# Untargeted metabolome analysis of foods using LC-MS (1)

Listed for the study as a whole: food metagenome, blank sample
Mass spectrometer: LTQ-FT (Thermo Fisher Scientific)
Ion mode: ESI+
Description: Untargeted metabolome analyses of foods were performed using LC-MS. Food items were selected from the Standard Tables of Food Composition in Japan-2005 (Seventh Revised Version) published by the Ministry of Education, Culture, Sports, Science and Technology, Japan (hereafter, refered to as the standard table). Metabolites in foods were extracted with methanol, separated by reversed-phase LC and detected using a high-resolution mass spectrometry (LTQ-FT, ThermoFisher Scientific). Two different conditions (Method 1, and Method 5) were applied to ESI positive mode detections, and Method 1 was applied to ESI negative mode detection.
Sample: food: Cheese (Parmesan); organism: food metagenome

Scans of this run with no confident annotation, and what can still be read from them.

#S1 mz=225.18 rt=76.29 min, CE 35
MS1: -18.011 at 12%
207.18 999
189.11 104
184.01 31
Ion formula probably C14H25O2+. The call may need more than this one scan. Estimated probability 0.67.

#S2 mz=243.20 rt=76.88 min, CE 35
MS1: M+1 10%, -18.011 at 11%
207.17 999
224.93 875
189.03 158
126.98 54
Ion formula probably C14H27O3+. The call may need more than this one scan.

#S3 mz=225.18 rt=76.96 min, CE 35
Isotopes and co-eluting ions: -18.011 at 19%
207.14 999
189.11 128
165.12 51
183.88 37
Ion formula probably C14H25O2+. The call may need more than this one scan.

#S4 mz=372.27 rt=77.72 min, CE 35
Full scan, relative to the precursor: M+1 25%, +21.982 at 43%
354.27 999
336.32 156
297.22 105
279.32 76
Ion formula probably C20H38NO5+. The call may need more than this one scan. Estimated probability 0.84.

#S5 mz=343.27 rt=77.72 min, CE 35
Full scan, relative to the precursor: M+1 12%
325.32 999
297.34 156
Ion formula probably C20H39O2S+. The call may need more than this one scan.

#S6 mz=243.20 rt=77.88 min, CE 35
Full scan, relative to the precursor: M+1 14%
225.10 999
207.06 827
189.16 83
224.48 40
Ion formula probably C14H27O3+. The call may need more than this one scan.

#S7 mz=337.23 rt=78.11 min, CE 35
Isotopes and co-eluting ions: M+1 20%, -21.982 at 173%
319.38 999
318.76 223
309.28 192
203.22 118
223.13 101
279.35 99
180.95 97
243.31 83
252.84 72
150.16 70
Ion formula probably C18H34NaO4+. Another ion of the same compound would help confirm this.

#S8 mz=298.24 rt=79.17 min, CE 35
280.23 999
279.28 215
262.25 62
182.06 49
Ion formula probably C18H33O3+. What was isolated is the M+1 isotope of that ion.

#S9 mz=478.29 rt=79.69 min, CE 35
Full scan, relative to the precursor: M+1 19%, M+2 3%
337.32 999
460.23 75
Ion formula probably C23H45NO7P+. This scan alone may not settle the call.

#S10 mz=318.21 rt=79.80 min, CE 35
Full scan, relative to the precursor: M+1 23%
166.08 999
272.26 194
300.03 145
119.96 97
Ion formula probably C19H28NO3+. The call may need more than this one scan. Estimated probability 0.84.

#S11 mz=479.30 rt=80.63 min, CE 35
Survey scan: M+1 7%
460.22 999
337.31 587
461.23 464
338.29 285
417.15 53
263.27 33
Ion formula probably C23H45NO7P+. What was isolated is the M+1 isotope of that ion.

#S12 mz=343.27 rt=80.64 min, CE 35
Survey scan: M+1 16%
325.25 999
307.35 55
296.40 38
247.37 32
Ion formula probably C20H39O2S+. The call may need more than this one scan.

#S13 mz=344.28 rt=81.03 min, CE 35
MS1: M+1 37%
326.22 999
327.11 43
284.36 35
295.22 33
Ion formula probably C19H38NO4+. The call may need more than this one scan.

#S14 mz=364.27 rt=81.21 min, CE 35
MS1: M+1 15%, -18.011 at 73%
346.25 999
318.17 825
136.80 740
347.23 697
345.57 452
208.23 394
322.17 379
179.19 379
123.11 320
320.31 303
Ion formula probably C18H38NO6+. The call may need more than this one scan.

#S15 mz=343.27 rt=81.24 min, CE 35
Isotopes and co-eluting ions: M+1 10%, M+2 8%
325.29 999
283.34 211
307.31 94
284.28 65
Ion formula probably C23H35O2+. The call may need more than this one scan.

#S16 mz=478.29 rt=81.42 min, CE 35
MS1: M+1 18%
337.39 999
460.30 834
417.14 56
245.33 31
Ion formula probably C23H45NO7P+. The call may need more than this one scan.

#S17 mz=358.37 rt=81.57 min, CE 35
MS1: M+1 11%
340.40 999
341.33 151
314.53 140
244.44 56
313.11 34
Ion formula probably C22H48NO2+. The call may need more than this one scan.

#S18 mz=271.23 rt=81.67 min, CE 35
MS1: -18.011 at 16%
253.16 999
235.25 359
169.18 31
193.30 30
Ion formula probably C16H31O3+. The call may need more than this one scan.

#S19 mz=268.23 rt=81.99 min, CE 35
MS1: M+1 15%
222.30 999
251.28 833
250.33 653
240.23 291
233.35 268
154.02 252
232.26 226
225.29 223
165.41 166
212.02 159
Ion formula probably C16H30NO2+. The call may need more than this one scan.

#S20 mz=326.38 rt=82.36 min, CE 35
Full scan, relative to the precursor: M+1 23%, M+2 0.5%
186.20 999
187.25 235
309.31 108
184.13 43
Ion formula probably C22H48N+. This scan alone may not settle the call.

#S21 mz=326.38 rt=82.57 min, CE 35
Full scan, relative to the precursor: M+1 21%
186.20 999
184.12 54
Ion formula probably C22H48N+. This scan alone may not settle the call.

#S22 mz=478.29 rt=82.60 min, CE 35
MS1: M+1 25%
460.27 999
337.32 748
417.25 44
Ion formula probably C23H45NO7P+. The call may need more than this one scan.

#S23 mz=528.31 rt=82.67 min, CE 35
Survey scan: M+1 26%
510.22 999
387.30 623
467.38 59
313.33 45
Ion formula probably C27H47NO7P+. The call may need more than this one scan.

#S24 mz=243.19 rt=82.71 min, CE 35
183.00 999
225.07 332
Ion formula probably C14H27O3+. The call may need more than this one scan.

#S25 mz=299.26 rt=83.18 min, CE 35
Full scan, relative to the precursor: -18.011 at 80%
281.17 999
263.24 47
Ion formula probably C18H35O3+. The call may need more than this one scan.

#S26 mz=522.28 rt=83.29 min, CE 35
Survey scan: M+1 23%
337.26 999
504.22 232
Ion formula probably C22H46NNaO9P+. Another ion of the same compound would help confirm this. Estimated probability 0.61.

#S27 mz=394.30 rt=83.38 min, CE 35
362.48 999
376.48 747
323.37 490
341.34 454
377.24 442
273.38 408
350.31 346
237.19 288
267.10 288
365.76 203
Ion formula probably C23H40NO4+. The call may need more than this one scan. The spectrum may be mixed.

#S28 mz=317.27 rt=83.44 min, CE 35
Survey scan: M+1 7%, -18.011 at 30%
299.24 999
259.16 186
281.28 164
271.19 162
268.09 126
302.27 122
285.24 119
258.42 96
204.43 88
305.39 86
Ion formula probably C18H37O4+. The call may need more than this one scan.

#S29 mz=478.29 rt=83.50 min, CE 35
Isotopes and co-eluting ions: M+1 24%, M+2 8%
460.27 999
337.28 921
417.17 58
Ion formula probably C23H45NO7P+. The call may need more than this one scan.

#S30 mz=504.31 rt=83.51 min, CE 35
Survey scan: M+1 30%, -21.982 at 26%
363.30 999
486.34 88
Ion formula probably C25H47NO7P+. The call may need more than this one scan. Estimated probability 0.84.

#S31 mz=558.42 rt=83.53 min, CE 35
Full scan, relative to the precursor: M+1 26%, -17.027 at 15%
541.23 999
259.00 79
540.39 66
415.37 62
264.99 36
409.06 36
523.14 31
Ion formula probably C27H60NO10+. The call may need more than this one scan.

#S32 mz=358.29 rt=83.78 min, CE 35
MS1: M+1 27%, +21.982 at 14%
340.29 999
Ion formula probably C20H40NO4+. This scan alone may not settle the call. Estimated probability 0.88.

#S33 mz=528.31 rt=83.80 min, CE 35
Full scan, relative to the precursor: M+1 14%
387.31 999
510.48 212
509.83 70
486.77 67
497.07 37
A weak lead: LPE 22:5, C27H46NO7P, [M+H]+. The call may need more than this one scan. Estimated probability 0.59.

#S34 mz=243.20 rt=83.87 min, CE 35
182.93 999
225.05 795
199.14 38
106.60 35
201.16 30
Ion formula probably C14H27O3+. The call may need more than this one scan.
